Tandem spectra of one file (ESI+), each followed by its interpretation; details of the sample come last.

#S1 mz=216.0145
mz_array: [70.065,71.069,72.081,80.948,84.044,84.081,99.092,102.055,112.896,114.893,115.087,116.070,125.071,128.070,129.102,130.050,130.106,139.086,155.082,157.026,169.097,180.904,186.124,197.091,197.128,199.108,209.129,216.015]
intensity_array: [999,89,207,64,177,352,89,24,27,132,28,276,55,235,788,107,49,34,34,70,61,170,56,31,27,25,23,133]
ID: No confident match or formula. Eluted at 15 s.

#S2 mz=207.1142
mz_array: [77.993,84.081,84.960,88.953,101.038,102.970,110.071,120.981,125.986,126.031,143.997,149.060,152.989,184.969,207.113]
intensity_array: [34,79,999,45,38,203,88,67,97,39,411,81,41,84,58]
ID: Probably not a sample metabolite as such: calcium adduct ion, CaC5H19N4O2+. Eluted at 141 s.

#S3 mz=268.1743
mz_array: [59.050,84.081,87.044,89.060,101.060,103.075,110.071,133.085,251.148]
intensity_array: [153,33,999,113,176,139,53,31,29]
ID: Ion C11H26NO6+, likely [M+NH4]+ of C11H22O6; structure open. Eluted at 149 s.
Annotated peaks: 59.050 = C3H7O+; 87.044 = C4H7O2+; 89.060 = C4H9O2+; 101.060 = C5H9O2+; 103.075 = C5H11O2+

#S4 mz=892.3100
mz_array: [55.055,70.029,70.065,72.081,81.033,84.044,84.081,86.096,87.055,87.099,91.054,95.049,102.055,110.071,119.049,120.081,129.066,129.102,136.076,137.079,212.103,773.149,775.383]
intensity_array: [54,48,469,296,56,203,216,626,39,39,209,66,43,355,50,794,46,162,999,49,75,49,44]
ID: Small ions: 136.076 C8H10NO+, 129.102 C6H13N2O+, 120.081 C8H10N+, 110.071 C5H8N3+, 95.049 C6H7O+, 91.054 C7H7+, 86.096 C5H12N+, 84.081 C5H10N+, 84.044 C4H6NO+, 81.033 C5H5O+, 72.081 C4H10N+, 70.065 C4H8N+, 55.055 C4H7+. Often a marker: 136.076 (tyrosine immonium), 120.081 (phenylalanine immonium), 110.071 (histidine immonium); isomers are possible. Eluted at 267 s.

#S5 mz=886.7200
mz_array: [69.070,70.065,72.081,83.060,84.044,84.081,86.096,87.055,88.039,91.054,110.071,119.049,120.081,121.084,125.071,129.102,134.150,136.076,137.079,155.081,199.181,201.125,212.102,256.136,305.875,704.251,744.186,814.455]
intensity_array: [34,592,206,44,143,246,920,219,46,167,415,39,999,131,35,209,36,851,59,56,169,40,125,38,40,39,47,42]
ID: Small ions: 136.076 C8H10NO+, 129.102 C6H13N2O+, 120.081 C8H10N+, 110.071 C5H8N3+, 91.054 C7H7+, 87.055 C3H7N2O+, 86.096 C5H12N+, 84.081 C5H10N+, 84.044 C4H6NO+, 72.081 C4H10N+, 70.065 C4H8N+. Often a marker: 136.076 (tyrosine immonium), 120.081 (phenylalanine immonium), 110.071 (histidine immonium); isomers are possible. Eluted at 269 s.

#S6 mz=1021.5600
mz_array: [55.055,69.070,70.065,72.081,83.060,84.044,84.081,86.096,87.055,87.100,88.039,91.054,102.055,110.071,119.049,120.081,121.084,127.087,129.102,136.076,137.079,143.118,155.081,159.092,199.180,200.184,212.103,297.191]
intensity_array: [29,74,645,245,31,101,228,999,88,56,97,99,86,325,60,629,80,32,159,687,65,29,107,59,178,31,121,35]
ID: Small ions: 159.092 C10H11N2+, 155.081 C7H11N2O2+, 136.076 C8H10NO+, 129.102 C6H13N2O+, 120.081 C8H10N+, 110.071 C5H8N3+, 102.055 C4H8NO2+, 91.054 C7H7+, 88.039 C3H6NO2+, 87.055 C3H7N2O+, 86.096 C5H12N+, 84.081 C5H10N+, 84.044 C4H6NO+, 72.081 C4H10N+, 70.065 C4H8N+, 69.070 C5H9+. Often a marker: 136.076 (tyrosine immonium), 120.081 (phenylalanine immonium), 110.071 (histidine immonium); isomers are possible. Eluted at 270 s.

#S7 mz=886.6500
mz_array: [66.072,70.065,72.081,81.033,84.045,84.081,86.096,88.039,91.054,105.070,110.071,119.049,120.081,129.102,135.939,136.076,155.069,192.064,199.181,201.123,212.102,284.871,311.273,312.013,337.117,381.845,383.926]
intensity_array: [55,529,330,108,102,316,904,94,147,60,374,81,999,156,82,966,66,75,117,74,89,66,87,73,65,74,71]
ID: Small ions: 136.076 C8H10NO+, 120.081 C8H10N+, 110.071 C5H8N3+, 105.070 C8H9+, 91.054 C7H7+, 88.039 C3H6NO2+, 86.096 C5H12N+, 84.081 C5H10N+, 84.045 C4H6NO+, 81.033 C5H5O+, 72.081 C4H10N+, 70.065 C4H8N+. Often a marker: 136.076 (tyrosine immonium), 120.081 (phenylalanine immonium), 110.071 (histidine immonium); isomers are possible. Eluted at 286 s.

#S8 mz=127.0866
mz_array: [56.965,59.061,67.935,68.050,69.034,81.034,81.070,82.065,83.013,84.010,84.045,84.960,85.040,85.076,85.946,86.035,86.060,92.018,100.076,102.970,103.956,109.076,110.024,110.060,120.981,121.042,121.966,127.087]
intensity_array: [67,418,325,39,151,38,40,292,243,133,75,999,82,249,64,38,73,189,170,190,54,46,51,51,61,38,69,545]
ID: Ion C6H11N2O+, likely [M+H]+ of C6H10N2O; structure open. Eluted at 441 s.

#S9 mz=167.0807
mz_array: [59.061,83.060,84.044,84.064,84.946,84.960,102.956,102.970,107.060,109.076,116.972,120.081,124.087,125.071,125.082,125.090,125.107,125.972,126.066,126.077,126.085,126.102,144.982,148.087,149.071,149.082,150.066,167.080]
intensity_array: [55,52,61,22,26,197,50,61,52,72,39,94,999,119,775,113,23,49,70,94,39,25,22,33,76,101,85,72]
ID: Precursor loses C2H2O to 125.071. Small ions: 126.066 C5H8N3O+, 125.082 C5H9N4+, 125.071 C6H9N2O+, 120.081 C8H10N+, 109.076 C6H9N2+, 107.060 C6H7N2+, 84.044 C4H6NO+, 83.060 C4H7N2+, 59.061 C2H7N2+. Eluted at 538 s.

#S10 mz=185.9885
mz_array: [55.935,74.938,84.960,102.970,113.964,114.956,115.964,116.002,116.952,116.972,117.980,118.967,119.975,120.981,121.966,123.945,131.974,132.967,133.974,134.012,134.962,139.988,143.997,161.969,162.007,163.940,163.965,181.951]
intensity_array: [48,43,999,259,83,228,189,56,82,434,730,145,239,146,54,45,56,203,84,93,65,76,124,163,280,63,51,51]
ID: Likely inorganic or metal-containing ion. Eluted at 721 s.

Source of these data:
Source: Homo sapiens
Mass spectrometer: Q Exactive
Preparation in this study: Saliva dried, resuspended in 80% methanol-20% water, diluted 5x, injected in 50% MeOH; C18 reverse-phase UHPLC, Thermo Q Exactive, positive ESI, data-dependent MS/MS.
Extract: 80% methanol
Time: 10:00 h
Material: saliva
Project: SEED - Saliva Dataset
